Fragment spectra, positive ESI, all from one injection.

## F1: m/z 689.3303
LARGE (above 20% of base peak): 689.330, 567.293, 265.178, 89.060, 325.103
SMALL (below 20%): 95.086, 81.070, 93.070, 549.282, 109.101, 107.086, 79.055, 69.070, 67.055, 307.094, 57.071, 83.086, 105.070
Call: By mass alone: 109.101 C8H13+, 107.086 C8H11+, 105.070 C8H9+, 95.086 C7H11+, 93.070 C7H9+, 89.060 C4H9O2+, 83.086 C6H11+, 81.070 C6H9+, 79.055 C6H7+, 69.070 C5H9+, 67.055 C5H7+, 57.071 C4H9+. Retention time: 7.5 min.

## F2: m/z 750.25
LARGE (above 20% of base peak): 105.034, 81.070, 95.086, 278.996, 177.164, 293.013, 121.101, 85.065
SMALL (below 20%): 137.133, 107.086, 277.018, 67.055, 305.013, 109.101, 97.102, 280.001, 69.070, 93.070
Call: By mass alone: 137.133 C10H17+, 109.101 C8H13+, 107.086 C8H11+, 97.102 C7H13+, 95.086 C7H11+, 93.070 C7H9+, 85.065 C5H9O+, 81.070 C6H9+, 69.070 C5H9+, 67.055 C5H7+. Retention time: 7.6 min.

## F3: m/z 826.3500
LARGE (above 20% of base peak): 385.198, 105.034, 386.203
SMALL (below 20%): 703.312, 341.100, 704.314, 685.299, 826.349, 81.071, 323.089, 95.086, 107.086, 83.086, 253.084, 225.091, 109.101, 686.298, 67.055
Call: By mass alone: 109.101 C8H13+, 107.086 C8H11+, 95.086 C7H11+, 83.086 C6H11+, 81.071 C6H9+, 67.055 C5H7+. Retention time: 7.6 min.

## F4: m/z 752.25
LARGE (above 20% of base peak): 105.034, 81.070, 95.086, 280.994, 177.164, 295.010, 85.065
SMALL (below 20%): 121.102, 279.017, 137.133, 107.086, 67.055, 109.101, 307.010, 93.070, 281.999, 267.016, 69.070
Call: By mass alone: 137.133 C10H17+, 109.101 C8H13+, 107.086 C8H11+, 95.086 C7H11+, 93.070 C7H9+, 85.065 C5H9O+, 81.070 C6H9+, 69.070 C5H9+, 67.055 C5H7+. Retention time: 7.6 min.

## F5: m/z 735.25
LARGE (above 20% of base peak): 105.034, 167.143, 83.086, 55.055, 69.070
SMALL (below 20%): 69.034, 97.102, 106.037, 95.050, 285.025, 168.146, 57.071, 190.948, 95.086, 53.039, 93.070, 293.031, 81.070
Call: By mass alone: 97.102 C7H13+, 95.050 C6H7O+, 83.086 C6H11+, 69.070 C5H9+, 69.034 C4H5O+, 55.055 C4H7+. Retention time: 7.5 min.

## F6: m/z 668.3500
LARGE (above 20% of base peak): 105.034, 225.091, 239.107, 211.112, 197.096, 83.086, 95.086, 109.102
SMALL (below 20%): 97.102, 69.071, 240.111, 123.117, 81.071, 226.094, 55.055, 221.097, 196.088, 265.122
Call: By mass alone: 123.117 C9H15+, 109.102 C8H13+, 97.102 C7H13+, 95.086 C7H11+, 83.086 C6H11+, 81.071 C6H9+, 69.071 C5H9+, 55.055 C4H7+. Retention time: 7.5 min.

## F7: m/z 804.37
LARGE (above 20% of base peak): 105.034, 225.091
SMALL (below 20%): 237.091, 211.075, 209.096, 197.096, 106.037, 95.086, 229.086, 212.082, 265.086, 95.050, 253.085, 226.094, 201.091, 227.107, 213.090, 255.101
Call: By mass alone: 95.086 C7H11+, 95.050 C6H7O+. Retention time: 7.6 min.

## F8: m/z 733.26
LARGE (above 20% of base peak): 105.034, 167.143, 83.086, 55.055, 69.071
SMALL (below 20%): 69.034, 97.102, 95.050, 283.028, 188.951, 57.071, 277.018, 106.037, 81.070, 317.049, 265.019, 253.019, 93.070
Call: By mass alone: 167.143 C11H19O+, 97.102 C7H13+, 95.050 C6H7O+, 83.086 C6H11+, 69.071 C5H9+, 69.034 C4H5O+, 55.055 C4H7+. Retention time: 7.5 min.

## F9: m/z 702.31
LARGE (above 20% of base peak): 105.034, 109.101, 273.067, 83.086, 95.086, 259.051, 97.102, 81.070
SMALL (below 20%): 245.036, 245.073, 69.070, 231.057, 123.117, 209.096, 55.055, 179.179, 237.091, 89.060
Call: By mass alone: 123.117 C9H15+, 109.101 C8H13+, 97.102 C7H13+, 95.086 C7H11+, 89.060 C4H9O2+, 83.086 C6H11+, 81.070 C6H9+, 69.070 C5H9+, 55.055 C4H7+. Retention time: 7.7 min.

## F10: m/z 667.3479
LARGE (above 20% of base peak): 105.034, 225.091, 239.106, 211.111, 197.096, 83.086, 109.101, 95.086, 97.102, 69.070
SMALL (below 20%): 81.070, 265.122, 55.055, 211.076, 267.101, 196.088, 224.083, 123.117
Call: By mass alone: 123.117 C9H15+, 109.101 C8H13+, 97.102 C7H13+, 95.086 C7H11+, 83.086 C6H11+, 81.070 C6H9+, 69.070 C5H9+, 55.055 C4H7+. Retention time: 7.5 min.

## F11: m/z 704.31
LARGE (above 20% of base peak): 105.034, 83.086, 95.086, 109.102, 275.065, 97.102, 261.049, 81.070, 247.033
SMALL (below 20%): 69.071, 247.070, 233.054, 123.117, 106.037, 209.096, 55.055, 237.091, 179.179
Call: By mass alone: 123.117 C9H15+, 109.102 C8H13+, 97.102 C7H13+, 95.086 C7H11+, 83.086 C6H11+, 81.070 C6H9+, 69.071 C5H9+, 55.055 C4H7+. Retention time: 7.7 min.

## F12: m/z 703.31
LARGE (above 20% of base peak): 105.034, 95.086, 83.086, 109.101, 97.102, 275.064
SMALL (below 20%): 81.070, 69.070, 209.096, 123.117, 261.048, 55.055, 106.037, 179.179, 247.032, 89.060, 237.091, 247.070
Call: By mass alone: 123.117 C9H15+, 109.101 C8H13+, 97.102 C7H13+, 95.086 C7H11+, 89.060 C4H9O2+, 83.086 C6H11+, 81.070 C6H9+, 69.070 C5H9+, 55.055 C4H7+. Retention time: 7.7 min.

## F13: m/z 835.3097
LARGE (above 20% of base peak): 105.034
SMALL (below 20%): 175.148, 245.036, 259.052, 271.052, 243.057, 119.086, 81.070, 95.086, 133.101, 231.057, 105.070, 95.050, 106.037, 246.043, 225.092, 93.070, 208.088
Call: By mass alone: 133.101 C10H13+, 119.086 C9H11+, 105.070 C8H9+, 95.086 C7H11+, 81.070 C6H9+. Retention time: 7.6 min.

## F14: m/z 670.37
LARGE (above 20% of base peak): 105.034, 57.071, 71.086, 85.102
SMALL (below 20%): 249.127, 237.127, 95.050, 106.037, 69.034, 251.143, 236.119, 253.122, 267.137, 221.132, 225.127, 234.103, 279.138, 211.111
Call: By mass alone: 95.050 C6H7O+, 85.102 C6H13+, 71.086 C5H11+, 69.034 C4H5O+, 57.071 C4H9+. Retention time: 7.7 min.

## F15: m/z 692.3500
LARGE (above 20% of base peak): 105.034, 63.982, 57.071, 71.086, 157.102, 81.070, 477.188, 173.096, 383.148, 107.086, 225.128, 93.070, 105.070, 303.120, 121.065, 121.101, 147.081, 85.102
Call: By mass alone: 157.102 C12H13+, 121.065 C8H9O+, 107.086 C8H11+, 105.070 C8H9+, 93.070 C7H9+, 85.102 C6H13+, 81.070 C6H9+, 71.086 C5H11+, 57.071 C4H9+. Retention time: 7.7 min.

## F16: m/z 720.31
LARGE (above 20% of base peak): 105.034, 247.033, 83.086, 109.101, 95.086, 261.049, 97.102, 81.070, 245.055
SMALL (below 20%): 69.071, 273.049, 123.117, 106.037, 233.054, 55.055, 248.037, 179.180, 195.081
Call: By mass alone: 123.117 C9H15+, 109.101 C8H13+, 97.102 C7H13+, 95.086 C7H11+, 83.086 C6H11+, 81.070 C6H9+, 69.071 C5H9+, 55.055 C4H7+. Retention time: 7.5 min.

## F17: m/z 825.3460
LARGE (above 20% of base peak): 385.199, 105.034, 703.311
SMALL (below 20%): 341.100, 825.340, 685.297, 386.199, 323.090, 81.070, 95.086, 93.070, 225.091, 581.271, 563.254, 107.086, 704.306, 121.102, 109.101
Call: By mass alone: 107.086 C8H11+, 95.086 C7H11+, 93.070 C7H9+, 81.070 C6H9+. Retention time: 7.6 min.

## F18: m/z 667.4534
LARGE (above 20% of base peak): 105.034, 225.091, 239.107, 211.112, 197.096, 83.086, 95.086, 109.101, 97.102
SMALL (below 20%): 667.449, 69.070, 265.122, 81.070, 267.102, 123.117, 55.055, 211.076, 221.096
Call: By mass alone: 123.117 C9H15+, 109.101 C8H13+, 97.102 C7H13+, 95.086 C7H11+, 83.086 C6H11+, 81.070 C6H9+, 69.070 C5H9+, 55.055 C4H7+. Retention time: 7.5 min.

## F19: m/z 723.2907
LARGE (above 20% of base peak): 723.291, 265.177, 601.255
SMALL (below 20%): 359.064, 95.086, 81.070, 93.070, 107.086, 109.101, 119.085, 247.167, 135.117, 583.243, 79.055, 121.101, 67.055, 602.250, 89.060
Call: By mass alone: 135.117 C10H15+, 119.085 C9H11+, 109.101 C8H13+, 107.086 C8H11+, 95.086 C7H11+, 93.070 C7H9+, 81.070 C6H9+, 79.055 C6H7+, 67.055 C5H7+. Retention time: 7.7 min.

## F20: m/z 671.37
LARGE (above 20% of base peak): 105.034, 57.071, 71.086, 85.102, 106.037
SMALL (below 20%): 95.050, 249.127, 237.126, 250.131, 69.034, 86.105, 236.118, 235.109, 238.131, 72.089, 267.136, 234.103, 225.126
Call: By mass alone: 95.050 C6H7O+, 85.102 C6H13+, 71.086 C5H11+, 69.034 C4H5O+, 57.071 C4H9+. Retention time: 7.7 min.

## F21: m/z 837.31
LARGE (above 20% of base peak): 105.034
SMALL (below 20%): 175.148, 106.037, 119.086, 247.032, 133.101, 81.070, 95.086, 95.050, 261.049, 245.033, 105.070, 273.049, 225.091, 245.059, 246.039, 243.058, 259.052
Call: By mass alone: 133.101 C10H13+, 119.086 C9H11+, 95.086 C7H11+, 95.050 C6H7O+, 81.070 C6H9+. Retention time: 7.6 min.

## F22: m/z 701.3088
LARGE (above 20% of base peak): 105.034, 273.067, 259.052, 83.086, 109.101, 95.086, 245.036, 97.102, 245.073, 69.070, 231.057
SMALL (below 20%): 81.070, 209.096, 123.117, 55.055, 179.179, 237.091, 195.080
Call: By mass alone: 123.117 C9H15+, 109.101 C8H13+, 97.102 C7H13+, 95.086 C7H11+, 83.086 C6H11+, 81.070 C6H9+, 69.070 C5H9+, 55.055 C4H7+. Retention time: 7.7 min.

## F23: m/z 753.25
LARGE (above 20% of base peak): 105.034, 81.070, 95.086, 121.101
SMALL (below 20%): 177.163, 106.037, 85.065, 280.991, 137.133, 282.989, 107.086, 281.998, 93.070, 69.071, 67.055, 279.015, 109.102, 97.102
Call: By mass alone: 137.133 C10H17+, 109.102 C8H13+, 107.086 C8H11+, 97.102 C7H13+, 95.086 C7H11+, 93.070 C7H9+, 85.065 C5H9O+, 81.070 C6H9+, 69.071 C5H9+, 67.055 C5H7+. Retention time: 7.6 min.

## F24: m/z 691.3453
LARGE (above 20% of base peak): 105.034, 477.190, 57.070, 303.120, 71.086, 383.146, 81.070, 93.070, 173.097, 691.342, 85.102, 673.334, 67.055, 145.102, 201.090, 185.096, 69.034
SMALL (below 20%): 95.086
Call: By mass alone: 145.102 C11H13+, 95.086 C7H11+, 93.070 C7H9+, 85.102 C6H13+, 81.070 C6H9+, 71.086 C5H11+, 69.034 C4H5O+, 67.055 C5H7+, 57.070 C4H9+. Retention time: 7.7 min.

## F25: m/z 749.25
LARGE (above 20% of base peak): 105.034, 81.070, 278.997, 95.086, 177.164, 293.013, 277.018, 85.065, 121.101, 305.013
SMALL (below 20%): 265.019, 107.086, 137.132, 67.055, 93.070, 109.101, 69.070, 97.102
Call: By mass alone: 137.132 C10H17+, 109.101 C8H13+, 107.086 C8H11+, 97.102 C7H13+, 95.086 C7H11+, 93.070 C7H9+, 85.065 C5H9O+, 81.070 C6H9+, 69.070 C5H9+, 67.055 C5H7+. Retention time: 7.6 min.

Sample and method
Organism or sample type: Euphorbiaceae
Instrument: Q-Exactive Plus
Study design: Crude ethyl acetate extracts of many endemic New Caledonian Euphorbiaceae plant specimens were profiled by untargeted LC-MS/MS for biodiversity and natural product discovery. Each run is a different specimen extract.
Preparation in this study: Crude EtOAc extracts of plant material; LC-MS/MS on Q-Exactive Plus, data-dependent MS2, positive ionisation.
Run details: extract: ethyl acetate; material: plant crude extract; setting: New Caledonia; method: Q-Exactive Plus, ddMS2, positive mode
Title: New Caledonian Euphorbiaceae part2
MassIVE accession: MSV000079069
